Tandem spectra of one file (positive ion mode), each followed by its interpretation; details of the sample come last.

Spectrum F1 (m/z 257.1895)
257.189:100[C18H25O+ (precursor)] 201.127:54[C14H17O+] 242.105:32 147.080:26[C10H11O+] 187.112:21[C13H15O+] 161.096:15[C11H13O+] 173.096:12[C12H13O+] 140.069:9 168.131:7 58.983:6
Annotation: Best ion formula, uncertain: C18H25O+. (p = 0.84). Retention time: 268 s.

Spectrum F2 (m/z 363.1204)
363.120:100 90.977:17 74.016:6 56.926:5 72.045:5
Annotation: The ion is C20H20NaO5+. This ion alone may not settle the call. Retention time: 279 s.

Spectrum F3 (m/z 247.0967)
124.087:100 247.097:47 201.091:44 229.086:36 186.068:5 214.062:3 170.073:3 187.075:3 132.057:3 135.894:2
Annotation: C14H15O4+; most likely C14H14O4 as [M+H]+. No structure assigned. Retention time: 279 s.

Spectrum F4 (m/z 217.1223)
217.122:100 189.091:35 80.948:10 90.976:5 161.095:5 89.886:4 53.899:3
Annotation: Precursor loses C2H4 to 189.091. Formula candidates: C14H17O2+ (34% of fragment height). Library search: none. Retention time: 307 s.

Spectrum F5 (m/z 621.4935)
95.085:100[C7H11+] 405.408:88 97.101:86[C7H13+] 81.070:76[C6H9+] 83.086:59[C6H11+] 109.101:50[C8H13+] 387.398:37 111.117:35[C8H15+] 69.070:34[C5H9+] 123.117:33[C9H15+] 67.055:31[C5H7+] 57.070:23[C4H9+] 137.133:22[C10H17+] 125.133:20[C9H17+] 55.055:18[C4H7+] 121.101:17[C9H13+] 85.065:16[C5H9O+] 135.117:16[C10H15+] 423.424:12 71.086:11[C5H11+] 459.442:10[C28H59O4+] 149.132:9[C11H17+] 71.049:8[C4H7O+] 253.055:8 151.149:7[C11H19+]
Annotation: [M+H]+ of C34H68O9; a weak lead is CC(O)CC(O)CCCCCCCCCCCCCCCCCCCCCC(O)CCOC1OC(CO)C(O)C(O)C1O or something close to it. (p = 0.51). Retention time: 424 s.
Candidates for C34H68O9 [M+H]+, with the chance of each: CC(O)CC(O)CCCCCCCCCCCCCCCCCCCCCC(O)CCOC1OC(CO)C(O)C(O)C1O, p=51%; other, p=49%

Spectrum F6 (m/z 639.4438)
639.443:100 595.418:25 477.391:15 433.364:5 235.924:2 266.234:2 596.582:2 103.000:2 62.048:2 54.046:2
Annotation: Precursor loses C6H10O5 to 477.391. Formula candidates: C34H64NaO9+ (70% of fragment height). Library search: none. Retention time: 433 s.

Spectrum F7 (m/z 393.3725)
95.086:100[C7H11+] 81.070:75[C6H9+] 109.101:73[C8H13+] 83.086:64[C6H11+] 97.101:60[C7H13+] 69.070:44[C5H9+] 111.117:33[C8H15+] 123.117:30[C9H15+] 67.055:28[C5H7+] 57.070:23[C4H9+] 71.086:18[C5H11+] 55.055:18[C4H7+] 125.132:14[C9H17+] 137.133:13[C10H17+] 347.330:12[C24H43O+] 57.034:10[C3H5O+] 121.101:9[C9H13+] 365.341:9[C24H45O2+] 319.335:8[C23H43+] 135.117:8[C10H15+] 151.148:8[C11H19+] 329.320:7[C24H41+] 85.065:7[C5H9O+] 85.101:7[C6H13+] 393.372:7[C26H49O2+ (precursor)] 107.086:6[C8H11+] 375.365:5 97.065:5[C6H9O+] 246.162:5 299.675:4 351.992:4 144.836:4 93.069:4
Annotation: C26H49O2+; most likely C26H48O2 as [M+H]+. No structure assigned. Class: Fatty Acyls. (p = 0.84). Retention time: 435 s.

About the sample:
Source given for the study: environmental samples
Instrument: Q Exactive
Method: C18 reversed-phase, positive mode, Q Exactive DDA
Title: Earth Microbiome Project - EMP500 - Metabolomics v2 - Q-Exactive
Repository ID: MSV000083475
